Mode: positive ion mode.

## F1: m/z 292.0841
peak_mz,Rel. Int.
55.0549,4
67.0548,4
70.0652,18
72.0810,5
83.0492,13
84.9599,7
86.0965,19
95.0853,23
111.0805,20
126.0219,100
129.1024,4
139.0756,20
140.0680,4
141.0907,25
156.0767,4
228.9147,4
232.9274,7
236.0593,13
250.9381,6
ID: Ranked ion formulas (unconfirmed): C11H18NO6S+, score 0.15. Small ions: 141.0907 C8H13O2+, 139.0756 C8H11O2+, 111.0805 C7H11O+, 95.0853 C7H11+, 86.0965 C5H12N+, 83.0492 C5H7O+, 72.0810 C4H10N+, 70.0652 C4H8N+. Retention 42 s.

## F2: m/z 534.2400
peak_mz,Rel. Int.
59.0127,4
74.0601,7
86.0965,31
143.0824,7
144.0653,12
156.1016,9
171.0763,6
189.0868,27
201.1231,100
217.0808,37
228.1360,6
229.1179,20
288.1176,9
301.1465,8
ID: Small ions: 171.0763 C7H11N2O3+, 156.1016 C8H14NO2+, 144.0653 C6H10NO3+, 86.0965 C5H12N+, 74.0601 C3H8NO+. Retention 42 s.

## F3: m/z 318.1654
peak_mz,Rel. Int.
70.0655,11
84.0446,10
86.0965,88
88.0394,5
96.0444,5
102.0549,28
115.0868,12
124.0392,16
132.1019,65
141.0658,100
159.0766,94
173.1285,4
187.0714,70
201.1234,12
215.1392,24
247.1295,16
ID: [M+H]+ of C13H23N3O6; a weak lead is Gly-Glu-Leu, CC(C)CC(NC(=O)C(CCC(=O)O)NC(=O)CN)C(=O)O or something close to it. Likely class: Carboxylic acids and derivatives. Retention 50 s.
Ranked candidates for C13H23N3O6 [M+H]+: Gly-Glu-Leu, CC(C)CC(NC(=O)C(CCC(=O)O)NC(=O)CN)C(=O)O, p=33%; Gly-Glu-Ile, CCC(C)C(NC(=O)C(CCC(=O)O)NC(=O)CN)C(=O)O, p=9%; not listed, p=58%
Peaks: 70.0655 C4H8N+; 84.0446 C4H6NO+; 86.0965 C5H12N+; 88.0394 C3H6NO2+; 96.0444 C5H6NO+; 102.0549 C4H8NO2+; 115.0868 C5H11N2O+; 124.0392 C6H6NO2+; 132.1019 C6H14NO2+; 141.0658 C6H9N2O2+; 159.0766 C6H11N2O3+; 173.1285 C8H17N2O2+; 187.0714 C7H11N2O4+; 201.1234 C9H17N2O3+; 215.1392 C10H19N2O3+; 247.1295 C10H19N2O5+ (C3H5NO lost)

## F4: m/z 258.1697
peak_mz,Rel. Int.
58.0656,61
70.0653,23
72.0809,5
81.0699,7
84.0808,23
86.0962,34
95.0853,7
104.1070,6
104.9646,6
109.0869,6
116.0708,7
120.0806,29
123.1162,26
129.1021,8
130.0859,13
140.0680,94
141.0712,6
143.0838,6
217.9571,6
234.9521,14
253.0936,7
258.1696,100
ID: Ion formula probably C13H24NO4+. This spectrum alone may not be enough to confirm it. Retention 51 s.
Ranked candidates for C13H23NO4 [M+H]+: 4-oxo-4-(2,2,6,6-tetramethylpiperidin-4-yl)oxybutanoic acid, CC1(C)CC(OC(=O)CCC(=O)O)CC(C)(C)N1, p=32%; COC(=O)CC(=O)OC1CC(C)(C)NC(C)(C)C1, p=5%; not listed, p=63%
Peaks: 58.0656 C3H8N+; 70.0653 C4H8N+; 72.0809 C4H10N+; 81.0699 C6H9+; 84.0808 C5H10N+; 86.0962 C5H12N+; 95.0853 C7H11+; 104.1070 C5H14NO+; 116.0708 C5H10NO2+; 120.0806 C8H10N+; 123.1162 C9H15+; 130.0859 C6H12NO2+; 258.1696 C13H24NO4+ (precursor)

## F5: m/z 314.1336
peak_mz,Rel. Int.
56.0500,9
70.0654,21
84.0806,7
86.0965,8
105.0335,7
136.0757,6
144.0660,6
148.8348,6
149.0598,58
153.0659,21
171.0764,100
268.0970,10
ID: Ranked ion formulas (unconfirmed): C13H20N3O6+, score 0.14. Small ions: 171.0764 C7H11N2O3+, 153.0659 C7H9N2O2+, 144.0660 C6H10NO3+, 136.0757 C8H10NO+, 86.0965 C5H12N+, 84.0806 C5H10N+, 70.0654 C4H8N+, 56.0500 C3H6N+. Retention 53 s.

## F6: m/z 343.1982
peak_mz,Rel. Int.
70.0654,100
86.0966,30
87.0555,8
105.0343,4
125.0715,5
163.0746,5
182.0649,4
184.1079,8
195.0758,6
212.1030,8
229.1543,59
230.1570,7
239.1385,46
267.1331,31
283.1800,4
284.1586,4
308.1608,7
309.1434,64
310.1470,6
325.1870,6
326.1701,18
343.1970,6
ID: [M+H]+ of C15H26N4O5; a weak lead is Asn-Pro-Ile, CCC(C)C(NC(=O)C1CCCN1C(=O)C(N)CC(N)=O)C(=O)O or something close to it. Retention 54 s.
Ranked candidates for C15H26N4O5 [M+H]+: Asn-Pro-Ile, CCC(C)C(NC(=O)C1CCCN1C(=O)C(N)CC(N)=O)C(=O)O, p=14%; Asn-Pro-Leu, CC(C)CC(NC(=O)C1CCCN1C(=O)C(N)CC(N)=O)C(=O)O, p=8%; not listed, p=78%
Peaks: 70.0654 C4H8N+; 86.0966 C5H12N+; 87.0555 C3H7N2O+; 105.0343 C7H5O+; 125.0715 C6H9N2O+; 163.0746 C10H11O2+; 184.1079 C8H14N3O2+; 195.0758 C9H11N2O3+; 212.1030 C9H14N3O3+; 229.1543 C11H21N2O3+; 239.1385 C12H19N2O3+; 267.1331 C13H19N2O4+ (C2H8N2O lost); 308.1608 C15H22N3O4+ (H2O + NH3 lost); 325.1870 C15H25N4O4+ (H2O lost); 326.1701 C15H24N3O5+ (NH3 lost); 343.1970 C15H27N4O5+ (precursor)

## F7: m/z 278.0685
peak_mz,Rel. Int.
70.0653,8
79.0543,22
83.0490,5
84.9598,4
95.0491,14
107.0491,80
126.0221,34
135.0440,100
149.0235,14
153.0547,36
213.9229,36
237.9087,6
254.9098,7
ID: C10H16NO6S+; most likely C10H15NO6S as [M+H]+. No structure assigned. Retention 58 s.
Peaks: 70.0653 C4H8N+; 79.0543 C6H7+; 83.0490 C5H7O+; 95.0491 C6H7O+; 107.0491 C7H7O+; 126.0221 C2H8NO3S+; 135.0440 C8H7O2+; 149.0235 C8H5O3+; 153.0547 C8H9O3+

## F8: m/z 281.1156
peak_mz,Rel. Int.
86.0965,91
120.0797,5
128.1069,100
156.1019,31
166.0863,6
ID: C10H21N2O5S+; most likely C10H20N2O5S as [M+H]+. No structure assigned. Retention 59 s.
Peaks: 86.0965 C5H12N+; 128.1069 C7H14NO+; 156.1019 C8H14NO2+; 166.0863 C9H12NO2+

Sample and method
Organism: Mus musculus
Acquired on: Q Exactive
Preparation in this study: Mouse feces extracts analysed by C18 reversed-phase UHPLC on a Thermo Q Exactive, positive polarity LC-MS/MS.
Medium: high-fat diet
Material: feces
Data set: SEED - Fpr1
